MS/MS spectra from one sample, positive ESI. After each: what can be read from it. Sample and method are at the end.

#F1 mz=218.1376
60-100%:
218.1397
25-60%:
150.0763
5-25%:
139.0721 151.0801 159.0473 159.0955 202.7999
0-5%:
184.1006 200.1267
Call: Mass differences fit H2O to 200.1267. Small ions: 150.0763 C6H8N5+. RT = 202 s

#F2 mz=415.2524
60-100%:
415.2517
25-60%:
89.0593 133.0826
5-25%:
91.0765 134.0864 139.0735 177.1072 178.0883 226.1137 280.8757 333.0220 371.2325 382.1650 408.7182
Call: Tentative composition C18H39O10+. RT = 214 s

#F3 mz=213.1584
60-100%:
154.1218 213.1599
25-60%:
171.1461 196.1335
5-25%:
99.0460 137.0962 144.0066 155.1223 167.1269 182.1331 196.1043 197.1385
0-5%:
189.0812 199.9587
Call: Mass differences fit C2H2O to 171.1461. Small ions: 154.1218 C9H16NO+. RT = 219 s

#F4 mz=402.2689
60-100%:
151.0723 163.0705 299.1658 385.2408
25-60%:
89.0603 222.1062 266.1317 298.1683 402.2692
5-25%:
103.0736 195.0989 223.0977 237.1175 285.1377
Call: Composition C17H40NO9+; not identified further. A better scan would help confirm this. Some main peaks are unassigned, so the spectrum may be mixed. RT = 224 s

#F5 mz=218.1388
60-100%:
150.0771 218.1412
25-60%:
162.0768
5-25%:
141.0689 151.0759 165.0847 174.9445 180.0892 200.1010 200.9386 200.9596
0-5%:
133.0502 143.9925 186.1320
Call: Unassigned. RT = 225 s

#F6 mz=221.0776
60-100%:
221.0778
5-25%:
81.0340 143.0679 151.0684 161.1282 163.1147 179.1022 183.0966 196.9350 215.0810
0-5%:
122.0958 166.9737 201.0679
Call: Tentative composition C10H14NaO4+. A better scan would help confirm this. RT = 231 s

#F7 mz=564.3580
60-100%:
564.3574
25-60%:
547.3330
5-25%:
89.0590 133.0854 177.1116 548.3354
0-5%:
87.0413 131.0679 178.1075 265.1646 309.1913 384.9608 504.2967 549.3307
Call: Composition C24H54NO13+; not identified further. A better scan would help confirm this. RT = 239 s

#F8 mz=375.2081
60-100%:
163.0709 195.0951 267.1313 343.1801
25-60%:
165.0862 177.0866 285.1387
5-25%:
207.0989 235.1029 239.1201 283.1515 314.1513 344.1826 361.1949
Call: Mass differences fit CH4O to 343.1801. RT = 240 s

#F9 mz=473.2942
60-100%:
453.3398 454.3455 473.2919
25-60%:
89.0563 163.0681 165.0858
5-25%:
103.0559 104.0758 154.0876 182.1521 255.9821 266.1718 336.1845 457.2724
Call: Composition C21H45O11+; not identified further. A better scan would help confirm this. Some main peaks are unassigned, so the spectrum may be mixed. RT = 245 s

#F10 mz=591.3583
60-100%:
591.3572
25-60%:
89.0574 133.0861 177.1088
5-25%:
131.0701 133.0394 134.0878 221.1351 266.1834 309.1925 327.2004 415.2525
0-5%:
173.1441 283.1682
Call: Tentative composition C26H55O14+. RT = 246 s

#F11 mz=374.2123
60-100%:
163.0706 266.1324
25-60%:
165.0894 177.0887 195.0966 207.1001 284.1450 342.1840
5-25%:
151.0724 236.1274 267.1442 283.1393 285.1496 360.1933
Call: Mass differences fit CH4O to 342.1840. RT = 249 s

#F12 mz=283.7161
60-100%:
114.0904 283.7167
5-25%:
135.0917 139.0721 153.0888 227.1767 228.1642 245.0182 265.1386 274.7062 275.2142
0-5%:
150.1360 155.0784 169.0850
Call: Unknown. RT = 259 s

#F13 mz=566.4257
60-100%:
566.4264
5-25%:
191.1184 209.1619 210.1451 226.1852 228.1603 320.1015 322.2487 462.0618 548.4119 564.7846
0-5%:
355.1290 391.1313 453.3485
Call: Tentative composition C30H56N5O5+. This spectrum alone may not be enough to confirm it. RT = 259 s

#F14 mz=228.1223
60-100%:
149.0583 [C9H9O2+ loss of C2H9NO2]
25-60%:
211.0933
5-25%:
105.0305
0-5%:
106.0314 143.0812 150.0632 175.1092 177.0042 186.0611 195.1204 211.0525 212.0987 212.2047 222.0403
Call: Composition C11H18NO4+; not identified further. A better scan would help confirm this. RT = 261 s

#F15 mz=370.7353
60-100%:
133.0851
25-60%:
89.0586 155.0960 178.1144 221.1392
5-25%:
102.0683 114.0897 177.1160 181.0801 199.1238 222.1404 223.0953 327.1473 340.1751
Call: Small ions: 133.0851 C6H13O3+, 89.0586 C4H9O2+. Often a marker: 133.0851 (polyethylene glycol unit), 89.0586 (polyethylene glycol unit); isomers are possible. RT = 264 s

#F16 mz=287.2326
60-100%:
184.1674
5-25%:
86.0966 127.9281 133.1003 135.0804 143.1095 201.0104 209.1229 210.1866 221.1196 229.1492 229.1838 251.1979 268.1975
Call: Composition C15H31N2O3+; not identified further. A better scan would help confirm this. RT = 266 s

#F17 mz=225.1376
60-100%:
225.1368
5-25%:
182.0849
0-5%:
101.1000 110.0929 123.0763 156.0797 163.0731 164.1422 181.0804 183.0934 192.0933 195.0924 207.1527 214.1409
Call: Tentative composition C15H17N2+. RT = 269 s

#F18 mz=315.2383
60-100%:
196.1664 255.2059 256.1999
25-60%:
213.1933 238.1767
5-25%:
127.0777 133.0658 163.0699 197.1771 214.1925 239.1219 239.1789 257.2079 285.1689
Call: Formula candidates: C15H31N4O3+ (score 0.11, explains 40%). RT = 272 s

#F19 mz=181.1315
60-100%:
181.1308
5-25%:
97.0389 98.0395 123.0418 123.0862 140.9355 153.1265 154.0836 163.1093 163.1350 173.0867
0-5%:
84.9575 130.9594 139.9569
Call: Small ions: 153.1265 C10H17O+, 97.0389 C4H5N2O+. RT = 274 s

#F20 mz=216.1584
60-100%:
198.1474 [C11H20NO2+ loss of H2O]
5-25%:
83.0489 [C5H7O+] 97.0604 99.0770 101.0563 111.1163 [C8H15+] 123.0778 135.1201 147.1164 153.1277 172.1108 180.1514 186.1264 199.1477
Call: Ion C11H22NO3+, likely [M+H]+ of C11H21NO3; structure open. RT = 276 s

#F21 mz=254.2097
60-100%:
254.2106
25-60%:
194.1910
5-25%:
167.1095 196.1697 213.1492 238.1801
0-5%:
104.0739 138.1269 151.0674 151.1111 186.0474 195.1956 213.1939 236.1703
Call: Tentative composition C15H28NO2+. A better scan would help confirm this. RT = 278 s

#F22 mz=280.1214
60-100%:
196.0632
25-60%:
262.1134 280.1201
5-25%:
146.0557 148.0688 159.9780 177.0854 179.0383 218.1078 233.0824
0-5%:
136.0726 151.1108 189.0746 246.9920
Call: Formula candidates: C11H22NO5S+ (score 0.38, explains 47%). RT = 281 s

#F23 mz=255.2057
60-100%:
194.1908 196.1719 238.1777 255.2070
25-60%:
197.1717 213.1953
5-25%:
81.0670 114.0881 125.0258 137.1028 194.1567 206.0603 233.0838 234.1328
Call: Mass differences fit NH3 to 238.1777, C2H2O to 213.1953. RT = 282 s

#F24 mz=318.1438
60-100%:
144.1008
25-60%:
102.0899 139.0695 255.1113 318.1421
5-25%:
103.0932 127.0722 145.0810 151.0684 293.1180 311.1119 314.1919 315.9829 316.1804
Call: Small ions: 144.1008 C7H14NO2+. RT = 284 s

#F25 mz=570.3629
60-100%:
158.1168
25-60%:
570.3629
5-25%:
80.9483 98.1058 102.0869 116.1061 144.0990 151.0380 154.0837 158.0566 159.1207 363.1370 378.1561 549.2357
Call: Small ions: 158.1168 C8H16NO2+, 116.1061 C6H14NO+. RT = 286 s

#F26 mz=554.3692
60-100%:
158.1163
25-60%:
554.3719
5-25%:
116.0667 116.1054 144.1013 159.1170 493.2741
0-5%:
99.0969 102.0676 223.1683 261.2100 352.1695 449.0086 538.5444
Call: Small ions: 158.1163 C8H16NO2+, 144.1013 C7H14NO2+. RT = 297 s

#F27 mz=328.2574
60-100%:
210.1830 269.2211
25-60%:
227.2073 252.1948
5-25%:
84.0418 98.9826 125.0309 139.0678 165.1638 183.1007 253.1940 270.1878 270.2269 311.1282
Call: Unknown. RT = 304 s

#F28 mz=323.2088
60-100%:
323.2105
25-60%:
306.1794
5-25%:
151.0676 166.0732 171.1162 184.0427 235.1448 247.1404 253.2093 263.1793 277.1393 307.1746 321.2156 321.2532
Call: Small ions: 171.1162 C13H15+. RT = 307 s

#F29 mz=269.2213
60-100%:
210.1845 [C13H24NO+ loss of C2H5NO] 252.1934 [C15H26NO2+ loss of NH3] 269.2216 [C15H29N2O2+ (precursor)]
25-60%:
227.2099 [C13H27N2O+ loss of C2H2O]
5-25%:
109.0990 115.0750 [C6H11O2+] 124.0722 154.1669 182.1914 211.0846 211.1927 250.1831 253.1512 253.1907
Call: Tentative composition C15H29N2O2+. RT = 308 s

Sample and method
Species named by the depositors: Sediment community
Mass spectrometer: maXis
Sample metadata: material: sediment extract; method: maXis
Dataset: Standards and Controls Relating to Belizean Sediment Metabolome Analysis
Repository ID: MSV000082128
